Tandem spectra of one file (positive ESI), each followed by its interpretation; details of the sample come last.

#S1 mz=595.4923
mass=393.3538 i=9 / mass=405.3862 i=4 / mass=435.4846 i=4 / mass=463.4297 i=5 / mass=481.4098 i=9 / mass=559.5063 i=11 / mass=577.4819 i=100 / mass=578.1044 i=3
Ion formula probably C36H67O6+. RT = 8.7 min.
Fragment ions: 463.4297 C34H55+ | 577.4819 C36H65O5+

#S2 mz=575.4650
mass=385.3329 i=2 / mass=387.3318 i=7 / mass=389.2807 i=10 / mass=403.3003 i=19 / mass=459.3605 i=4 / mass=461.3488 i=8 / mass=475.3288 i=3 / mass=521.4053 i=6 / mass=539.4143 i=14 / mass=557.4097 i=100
Ion formula C36H63O5+; adduct and structure open. A better scan would help confirm this. Much of the strong signal is not assigned to this ion. RT = 8.8 min

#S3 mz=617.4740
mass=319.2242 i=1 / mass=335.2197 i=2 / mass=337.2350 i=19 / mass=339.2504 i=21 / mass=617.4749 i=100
Ion formula probably C36H66NaO6+. RT = 8.9 min.
Fragment ions: 319.2242 C18H32NaO3+ | 335.2197 C18H32NaO4+ | 337.2350 C18H34NaO4+ | 339.2504 C18H36NaO4+ | 617.4749 C36H66NaO6+ (precursor)

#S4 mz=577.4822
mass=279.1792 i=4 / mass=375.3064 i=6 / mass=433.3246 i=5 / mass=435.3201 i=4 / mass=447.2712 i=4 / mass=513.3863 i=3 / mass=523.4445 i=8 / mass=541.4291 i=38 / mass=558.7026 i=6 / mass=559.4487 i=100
Ion formula C36H65O5+; adduct and structure open. A better scan would help confirm this. Much of the strong signal is not assigned to this ion. RT = 8.2 min

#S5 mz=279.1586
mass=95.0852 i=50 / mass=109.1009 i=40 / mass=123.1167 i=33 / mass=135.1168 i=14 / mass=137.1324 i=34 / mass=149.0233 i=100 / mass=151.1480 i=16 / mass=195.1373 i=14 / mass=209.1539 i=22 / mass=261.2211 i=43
Likely formula C16H22O4 ([M+H]+, ion C16H23O4+). A better scan would help confirm this. RT = 8.6 min.
Fragment ions: 95.0852 C7H11+ | 109.1009 C8H13+ | 123.1167 C9H15+ | 135.1168 C10H15+ | 137.1324 C10H17+ | 149.0233 C8H5O3+ | 151.1480 C11H19+ | 195.1373 C12H19O2+ | 209.1539 C13H21O2+
Candidates for C16H22O4 [M+H]+, with the chance of each: 7% Dibutyl phthalate, CCCCOC(=O)c1ccccc1C(=O)OCCCC | 4% Diisobutyl phthalate, CC(C)COC(=O)c1ccccc1C(=O)OCC(C)C | 89% not listed

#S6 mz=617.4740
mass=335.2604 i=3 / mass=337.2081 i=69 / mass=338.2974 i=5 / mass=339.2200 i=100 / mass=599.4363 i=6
Ion formula probably C36H66NaO6+. This ion alone may not settle the call. RT = 8.7 min

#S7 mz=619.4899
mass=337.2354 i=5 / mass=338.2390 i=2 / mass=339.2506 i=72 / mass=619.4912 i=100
Ion formula probably C36H68NaO6+. A better scan would help confirm this. RT = 9.1 min.
Fragment ions: 337.2354 C18H34NaO4+ | 339.2506 C18H36NaO4+ | 619.4912 C36H68NaO6+ (precursor)

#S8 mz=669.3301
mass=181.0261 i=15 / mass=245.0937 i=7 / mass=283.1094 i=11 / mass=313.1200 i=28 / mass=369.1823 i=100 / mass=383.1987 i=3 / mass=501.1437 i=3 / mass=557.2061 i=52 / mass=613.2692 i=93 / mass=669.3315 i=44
Mass differences fit C4H8 to 613.2692. Formula candidates: C34H55O9P2+ (100% of fragment height). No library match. RT = 8.4 min

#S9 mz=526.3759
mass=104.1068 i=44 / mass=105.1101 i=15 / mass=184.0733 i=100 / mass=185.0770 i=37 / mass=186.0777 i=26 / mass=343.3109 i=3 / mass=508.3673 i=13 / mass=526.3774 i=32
Ion formula probably C26H55NO7P+. What was isolated is the M+2 isotope of that ion. RT = 9.2 min

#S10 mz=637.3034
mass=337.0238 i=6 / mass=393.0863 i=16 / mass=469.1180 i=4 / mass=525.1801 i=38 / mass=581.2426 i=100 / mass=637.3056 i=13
Ion formula probably C33H51O8P2+. This ion alone may not settle the call. RT = 8.1 min.
Fragment ions: 337.0238 C11H15O8P2+ | 393.0863 C15H23O8P2+ | 469.1180 C21H27O8P2+ | 525.1801 C25H35O8P2+ | 581.2426 C29H43O8P2+ | 637.3056 C33H51O8P2+ (precursor)

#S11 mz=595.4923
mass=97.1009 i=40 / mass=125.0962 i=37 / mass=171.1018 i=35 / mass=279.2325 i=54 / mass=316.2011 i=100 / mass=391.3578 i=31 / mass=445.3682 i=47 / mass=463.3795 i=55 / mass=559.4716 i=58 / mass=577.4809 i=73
Ion formula probably C36H67O6+. This ion alone may not settle the call. RT = 8.7 min.
Fragment ions: 97.1009 C7H13+ | 125.0962 C8H13O+ | 171.1018 C9H15O3+ | 279.2325 C18H31O2+ | 391.3578 C26H47O2+ | 463.3795 C29H51O4+ | 559.4716 C36H63O4+ | 577.4809 C36H65O5+

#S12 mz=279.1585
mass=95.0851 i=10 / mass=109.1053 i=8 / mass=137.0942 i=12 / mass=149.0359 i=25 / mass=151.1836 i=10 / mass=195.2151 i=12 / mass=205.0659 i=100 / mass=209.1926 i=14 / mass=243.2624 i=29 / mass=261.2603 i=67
Ion formula C16H23O4+; adduct and structure open. A better scan would help confirm this. Much of the strong signal is not assigned to this ion. RT = 8.4 min

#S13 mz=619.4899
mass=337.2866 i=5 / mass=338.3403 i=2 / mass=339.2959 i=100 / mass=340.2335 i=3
Ion formula probably C36H68NaO6+. A better scan would help confirm this. Much of the strong signal is not assigned to this ion. RT = 9.1 min

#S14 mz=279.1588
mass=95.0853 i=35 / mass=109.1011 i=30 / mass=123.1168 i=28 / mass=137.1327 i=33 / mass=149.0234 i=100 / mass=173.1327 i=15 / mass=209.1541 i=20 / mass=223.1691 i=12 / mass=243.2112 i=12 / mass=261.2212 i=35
Likely formula C16H22O4 ([M+H]+, ion C16H23O4+). Likely class: Benzene and substituted derivatives. RT = 9.0 min.
Fragment ions: 95.0853 C7H11+ | 109.1011 C8H13+ | 123.1168 C9H15+ | 137.1327 C10H17+ | 149.0234 C8H5O3+ | 173.1327 C13H17+ | 209.1541 C13H21O2+ | 223.1691 C14H23O2+
Candidates for C16H22O4 [M+H]+, with the chance of each: 30% Dibutyl phthalate, CCCCOC(=O)c1ccccc1C(=O)OCCCC | 10% Diisobutyl phthalate, CC(C)COC(=O)c1ccccc1C(=O)OCC(C)C | 4% MEHP, CCCCC(CC)COC(=O)c1ccccc1C(=O)O | 56% not listed

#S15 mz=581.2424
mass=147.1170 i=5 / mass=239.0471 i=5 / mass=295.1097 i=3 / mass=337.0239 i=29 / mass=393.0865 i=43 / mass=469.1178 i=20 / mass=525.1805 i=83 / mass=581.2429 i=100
Mass differences fit C4H8 to 525.1805. Low-mass fragments fit 147.1170 C11H15+. No confident formula. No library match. RT = 8.2 min

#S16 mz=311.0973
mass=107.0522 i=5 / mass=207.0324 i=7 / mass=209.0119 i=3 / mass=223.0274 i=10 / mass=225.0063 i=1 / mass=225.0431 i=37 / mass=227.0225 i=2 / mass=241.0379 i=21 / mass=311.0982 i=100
Reads as siloxane background ion. RT = 8.4 min

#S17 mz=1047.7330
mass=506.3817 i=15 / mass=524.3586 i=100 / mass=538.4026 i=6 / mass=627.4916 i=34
Ion formula C52H109N2O14P2+; adduct and structure open. A better scan would help confirm this. Much of the strong signal is not assigned to this ion. RT = 9.2 min

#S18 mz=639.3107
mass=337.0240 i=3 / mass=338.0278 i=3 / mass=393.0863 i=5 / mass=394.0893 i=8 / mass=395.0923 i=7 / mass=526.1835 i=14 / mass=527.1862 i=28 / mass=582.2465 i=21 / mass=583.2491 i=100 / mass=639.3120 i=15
Mass differences fit C4H8 to 583.2491. Formula candidates: C31H47N2O12+ (68% of fragment height). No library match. RT = 8.2 min

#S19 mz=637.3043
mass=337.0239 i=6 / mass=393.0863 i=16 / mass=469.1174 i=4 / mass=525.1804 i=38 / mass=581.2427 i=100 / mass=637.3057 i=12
Ion formula probably C33H51O8P2+. This ion alone may not settle the call. RT = 8.2 min.
Fragment ions: 337.0239 C11H15O8P2+ | 393.0863 C15H23O8P2+ | 469.1174 C21H27O8P2+ | 525.1804 C25H35O8P2+ | 581.2427 C29H43O8P2+ | 637.3057 C33H51O8P2+ (precursor)

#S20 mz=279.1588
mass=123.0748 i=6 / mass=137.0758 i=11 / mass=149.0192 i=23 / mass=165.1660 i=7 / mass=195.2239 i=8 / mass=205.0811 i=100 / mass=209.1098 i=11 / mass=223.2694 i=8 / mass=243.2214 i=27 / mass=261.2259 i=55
Ion formula probably C16H23O4+. Much of the strong signal is not assigned to this ion. RT = 9.0 min

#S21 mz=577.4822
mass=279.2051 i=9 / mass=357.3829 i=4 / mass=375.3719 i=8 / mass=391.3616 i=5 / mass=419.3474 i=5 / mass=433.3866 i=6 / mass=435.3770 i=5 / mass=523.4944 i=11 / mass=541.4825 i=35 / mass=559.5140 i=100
Ion formula C36H65O5+; adduct and structure open. A better scan would help confirm this. Much of the strong signal is not assigned to this ion. RT = 8.5 min

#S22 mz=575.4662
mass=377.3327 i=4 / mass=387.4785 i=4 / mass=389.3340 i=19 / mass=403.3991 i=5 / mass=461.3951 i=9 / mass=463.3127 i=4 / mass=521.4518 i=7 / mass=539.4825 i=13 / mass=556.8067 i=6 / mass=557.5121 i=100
Ion formula probably C36H63O5+. A better scan would help confirm this. Much of the strong signal is not assigned to this ion. RT = 8.6 min

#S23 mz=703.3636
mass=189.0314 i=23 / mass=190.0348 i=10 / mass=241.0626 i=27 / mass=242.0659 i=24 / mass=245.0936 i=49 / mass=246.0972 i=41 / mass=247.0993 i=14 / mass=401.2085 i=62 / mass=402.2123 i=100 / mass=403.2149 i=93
Ion formula probably C35H59O10P2+. What was isolated is the M+2 isotope of that ion. RT = 8.6 min

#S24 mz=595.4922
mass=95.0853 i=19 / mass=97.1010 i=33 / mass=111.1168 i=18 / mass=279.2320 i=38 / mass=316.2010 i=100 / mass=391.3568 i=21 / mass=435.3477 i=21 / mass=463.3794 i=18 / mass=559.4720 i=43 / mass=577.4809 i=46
Ion formula C36H67O6+; adduct and structure open. This ion alone may not settle the call. RT = 8.5 min.
Fragment ions: 95.0853 C7H11+ | 97.1010 C7H13+ | 111.1168 C8H15+ | 279.2320 C18H31O2+ | 391.3568 C26H47O2+ | 435.3477 C27H47O4+ | 463.3794 C29H51O4+ | 559.4720 C36H63O4+ | 577.4809 C36H65O5+

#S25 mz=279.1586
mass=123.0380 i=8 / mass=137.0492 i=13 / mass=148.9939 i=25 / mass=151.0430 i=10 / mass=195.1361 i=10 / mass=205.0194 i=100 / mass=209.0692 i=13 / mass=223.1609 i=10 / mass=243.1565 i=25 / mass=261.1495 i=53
Ion formula probably C16H23O4+. Much of the strong signal is not assigned to this ion. RT = 8.6 min

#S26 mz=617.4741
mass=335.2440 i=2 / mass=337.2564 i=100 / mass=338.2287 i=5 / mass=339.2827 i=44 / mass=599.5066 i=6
Ion formula probably C36H66NaO6+. A better scan would help confirm this. RT = 8.5 min

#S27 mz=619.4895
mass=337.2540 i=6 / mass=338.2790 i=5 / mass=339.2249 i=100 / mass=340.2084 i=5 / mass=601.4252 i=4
Ion formula probably C36H68NaO6+. A better scan would help confirm this. RT = 8.9 min

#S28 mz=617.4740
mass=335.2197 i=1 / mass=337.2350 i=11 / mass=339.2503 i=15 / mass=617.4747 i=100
Ion formula probably C36H66NaO6+. RT = 8.7 min.
Fragment ions: 335.2197 C18H32NaO4+ | 337.2350 C18H34NaO4+ | 339.2503 C18H36NaO4+ | 617.4747 C36H66NaO6+ (precursor)

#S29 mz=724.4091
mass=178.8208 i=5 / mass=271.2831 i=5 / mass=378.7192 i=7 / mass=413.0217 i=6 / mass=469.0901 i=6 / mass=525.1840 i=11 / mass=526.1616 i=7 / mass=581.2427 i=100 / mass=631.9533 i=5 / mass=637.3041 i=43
Formula candidates: C34H62NO15+ (38% of fragment height). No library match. RT = 8.1 min

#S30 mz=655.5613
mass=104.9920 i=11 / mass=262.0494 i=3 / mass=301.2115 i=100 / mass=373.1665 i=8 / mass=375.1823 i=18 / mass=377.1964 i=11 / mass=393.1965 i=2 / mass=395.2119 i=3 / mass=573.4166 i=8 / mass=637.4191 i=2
Ion formula probably C38H75N2O6+. A better scan would help confirm this. RT = 9.0 min.
Fragment ions: 301.2115 C15H29N2O4+

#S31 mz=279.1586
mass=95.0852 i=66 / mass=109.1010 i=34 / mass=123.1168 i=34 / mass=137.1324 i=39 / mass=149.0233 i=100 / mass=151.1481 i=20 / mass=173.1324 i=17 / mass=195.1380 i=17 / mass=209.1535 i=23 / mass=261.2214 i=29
Likely formula C16H22O4 ([M+H]+, ion C16H23O4+). Likely class: Benzene and substituted derivatives. RT = 8.8 min.
Fragment ions: 95.0852 C7H11+ | 109.1010 C8H13+ | 123.1168 C9H15+ | 137.1324 C10H17+ | 149.0233 C8H5O3+ | 151.1481 C11H19+ | 173.1324 C13H17+ | 195.1380 C12H19O2+ | 209.1535 C13H21O2+
Candidates for C16H22O4 [M+H]+, with the chance of each: 30% Dibutyl phthalate, CCCCOC(=O)c1ccccc1C(=O)OCCCC | 10% Diisobutyl phthalate, CC(C)COC(=O)c1ccccc1C(=O)OCC(C)C | 4% MEHP, CCCCC(CC)COC(=O)c1ccccc1C(=O)O | 56% not listed

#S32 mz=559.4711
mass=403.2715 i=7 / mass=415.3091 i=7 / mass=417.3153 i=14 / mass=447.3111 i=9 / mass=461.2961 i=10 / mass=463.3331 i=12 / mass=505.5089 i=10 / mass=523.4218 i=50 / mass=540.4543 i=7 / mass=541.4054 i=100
Ion formula C36H63O4+; adduct and structure open. A better scan would help confirm this. Much of the strong signal is not assigned to this ion. RT = 8.5 min

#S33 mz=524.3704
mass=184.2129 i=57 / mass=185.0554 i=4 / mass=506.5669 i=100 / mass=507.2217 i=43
Ion formula probably C26H55NO7P+. Much of the strong signal is not assigned to this ion. RT = 9.1 min

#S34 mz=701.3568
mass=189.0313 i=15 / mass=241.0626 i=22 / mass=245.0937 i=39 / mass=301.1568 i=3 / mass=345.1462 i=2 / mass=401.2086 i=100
Ion formula probably C35H59O10P2+. RT = 8.8 min.
Fragment ions: 189.0313 C7H10O4P+ | 241.0626 C11H14O4P+ | 245.0937 C11H18O4P+ | 401.2086 C20H34O6P+

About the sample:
Organism or sample type: Homo sapiens
Mass spectrometer: LTQ Velos ETD
Sample: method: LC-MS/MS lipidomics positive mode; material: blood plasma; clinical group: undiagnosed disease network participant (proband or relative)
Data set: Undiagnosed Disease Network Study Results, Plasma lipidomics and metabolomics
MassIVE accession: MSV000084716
